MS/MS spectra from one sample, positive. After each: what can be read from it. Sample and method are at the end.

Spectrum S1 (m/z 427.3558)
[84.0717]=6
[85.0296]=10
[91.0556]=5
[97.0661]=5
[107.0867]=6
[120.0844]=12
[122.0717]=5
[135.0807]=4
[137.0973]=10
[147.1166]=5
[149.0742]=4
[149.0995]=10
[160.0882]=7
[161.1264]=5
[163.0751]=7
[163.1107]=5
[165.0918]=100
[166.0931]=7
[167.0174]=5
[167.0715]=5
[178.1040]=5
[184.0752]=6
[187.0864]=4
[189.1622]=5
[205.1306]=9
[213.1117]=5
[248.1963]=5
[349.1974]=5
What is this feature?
C29H47O2+; most likely C29H46O2 as [M+H]+. No structure assigned. (p = 0.76). Eluted at 276 s.
Fragment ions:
  85.0296 = C4H5O2+
  97.0661 = C6H9O+
  107.0867 = C8H11+
  135.0807 = C9H11O+
  137.0973 = C9H13O+
  147.1166 = C11H15+
  163.0751 = C10H11O2+
  165.0918 = C10H13O2+

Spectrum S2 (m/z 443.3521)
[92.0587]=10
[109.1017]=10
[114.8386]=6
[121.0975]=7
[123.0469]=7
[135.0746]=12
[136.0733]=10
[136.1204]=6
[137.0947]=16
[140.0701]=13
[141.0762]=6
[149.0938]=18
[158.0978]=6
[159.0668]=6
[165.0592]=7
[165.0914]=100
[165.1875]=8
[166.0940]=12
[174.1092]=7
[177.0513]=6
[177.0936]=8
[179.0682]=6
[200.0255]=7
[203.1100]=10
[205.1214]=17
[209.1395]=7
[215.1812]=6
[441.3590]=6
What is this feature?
Best ion formula, uncertain: C29H47O3+. (p = 0.82). Eluted at 277 s.
Ranked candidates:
  0.08 13'-carboxy-alpha-tocopherol, Cc1c(C)c2c(c(C)c1O)CCC(C)(CCCC(C)CCCC(C)CCCC(C)C(=O)O)O2 as [M+H-H2O]+
  0.05 CC(C)=CCCC(C)=CCCC(C)=CCCC(C)(O)CCc1c(C)c(O)c(C)c(C)c1O as [M+H]+
  0.87 none of these
Fragment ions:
  109.1017 = C8H13+
  165.0914 = C10H13O2+
  205.1214 = C13H17O2+
  215.1812 = C16H23+

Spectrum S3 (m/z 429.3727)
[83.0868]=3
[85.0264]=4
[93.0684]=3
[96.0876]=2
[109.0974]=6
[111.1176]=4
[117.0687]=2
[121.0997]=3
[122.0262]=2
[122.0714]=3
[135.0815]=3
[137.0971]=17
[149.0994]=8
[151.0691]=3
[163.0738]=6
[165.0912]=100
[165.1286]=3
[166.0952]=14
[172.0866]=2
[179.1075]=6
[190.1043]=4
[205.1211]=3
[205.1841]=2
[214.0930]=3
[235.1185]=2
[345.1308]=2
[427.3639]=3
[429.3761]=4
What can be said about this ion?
Composition C29H49O2+; not identified further. A better scan would help confirm this. (p = 0.97). Eluted at 279 s.
Fragment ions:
  111.1176 = C8H15+
  137.0971 = C9H13O+
  165.0912 = C10H13O2+
  179.1075 = C11H15O2+
  429.3761 = precursor

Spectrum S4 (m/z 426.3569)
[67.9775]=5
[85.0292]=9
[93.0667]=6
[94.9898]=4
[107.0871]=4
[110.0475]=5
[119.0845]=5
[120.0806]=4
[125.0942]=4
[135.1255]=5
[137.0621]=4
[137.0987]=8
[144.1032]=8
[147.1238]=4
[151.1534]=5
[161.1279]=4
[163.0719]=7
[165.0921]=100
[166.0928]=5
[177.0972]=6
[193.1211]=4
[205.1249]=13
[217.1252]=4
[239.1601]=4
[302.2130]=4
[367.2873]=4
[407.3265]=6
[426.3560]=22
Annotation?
Best ion formula, uncertain: C25H48NO4+. (p = 0.54). Eluted at 280 s.
Fragment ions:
  85.0292 = C4H5O2+
  144.1032 = C7H14NO2+
  165.0921 = C10H13O2+

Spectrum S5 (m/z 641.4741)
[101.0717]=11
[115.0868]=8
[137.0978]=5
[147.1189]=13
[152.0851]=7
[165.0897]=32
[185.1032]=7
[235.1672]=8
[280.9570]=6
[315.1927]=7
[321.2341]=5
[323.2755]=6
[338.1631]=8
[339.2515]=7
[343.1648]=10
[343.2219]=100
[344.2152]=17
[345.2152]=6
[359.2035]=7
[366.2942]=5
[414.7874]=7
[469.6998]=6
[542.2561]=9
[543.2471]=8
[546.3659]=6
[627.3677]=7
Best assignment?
Low-mass fragments fit 115.0868 C5H11N2O+, 101.0717 C4H9N2O+. Eluted at 286 s.

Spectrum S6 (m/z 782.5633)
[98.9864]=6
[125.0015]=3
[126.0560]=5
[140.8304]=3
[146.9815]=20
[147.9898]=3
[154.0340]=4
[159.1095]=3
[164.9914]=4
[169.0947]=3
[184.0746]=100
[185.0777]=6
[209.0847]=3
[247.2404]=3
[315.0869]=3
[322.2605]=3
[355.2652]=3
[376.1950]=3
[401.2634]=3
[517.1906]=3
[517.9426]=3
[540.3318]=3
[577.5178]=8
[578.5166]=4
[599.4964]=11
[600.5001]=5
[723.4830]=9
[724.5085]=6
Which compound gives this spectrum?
Best ion formula, uncertain: C44H81NO8P+. (p = 0.58). Eluted at 299 s.
Fragment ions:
  126.0560 = C6H8NO2+
  184.0746 = C5H15NO4P+
  577.5178 = C37H69O4+
  600.5001 = C38H66NO4+

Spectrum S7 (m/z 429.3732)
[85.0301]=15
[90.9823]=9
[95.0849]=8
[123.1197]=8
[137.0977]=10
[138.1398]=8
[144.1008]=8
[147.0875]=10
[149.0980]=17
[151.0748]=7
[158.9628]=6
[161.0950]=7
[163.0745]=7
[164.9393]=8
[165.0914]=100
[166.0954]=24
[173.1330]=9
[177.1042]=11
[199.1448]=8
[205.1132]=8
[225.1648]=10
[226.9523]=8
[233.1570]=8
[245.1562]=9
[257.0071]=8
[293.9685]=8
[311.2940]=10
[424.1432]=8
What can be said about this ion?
Best ion formula, uncertain: C29H49O2+. (p = 0.58). Eluted at 318 s.
Fragment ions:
  95.0849 = C7H11+
  151.0748 = C9H11O2+
  165.0914 = C10H13O2+
  173.1330 = C13H17+
  225.1648 = C17H21+
  311.2940 = C20H39O2+

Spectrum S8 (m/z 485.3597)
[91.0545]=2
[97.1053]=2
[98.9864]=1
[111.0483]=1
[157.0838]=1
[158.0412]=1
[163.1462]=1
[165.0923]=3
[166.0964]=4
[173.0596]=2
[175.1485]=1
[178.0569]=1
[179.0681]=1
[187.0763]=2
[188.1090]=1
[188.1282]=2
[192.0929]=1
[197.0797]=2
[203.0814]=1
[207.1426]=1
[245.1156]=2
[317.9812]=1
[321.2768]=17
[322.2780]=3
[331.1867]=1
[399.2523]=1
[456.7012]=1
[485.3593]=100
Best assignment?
Best ion formula, uncertain: C29H50NaO4+. This ion alone may not settle the call. (p = 0.65). Eluted at 334 s.
Fragment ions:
  91.0545 = C7H7+
  157.0838 = C6H14NaO3+
  165.0923 = C10H13O2+
  173.0596 = C11H9O2+
  175.1485 = C13H19+
  179.0681 = C8H12NaO3+
  187.0763 = C12H11O2+
  197.0797 = C8H14NaO4+
  245.1156 = C13H18NaO3+
  321.2768 = C19H38NaO2+
  331.1867 = C18H28NaO4+
  399.2523 = C23H36NaO4+
  485.3593 = precursor

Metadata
Source: Mus musculus
MS platform: impact
Material: feces
Genotype: ApoE knockout
Project: ApoE-Knockout Mice Hypoxia Antibiotics
Tags: Fecal, Mouse, Hypoxia
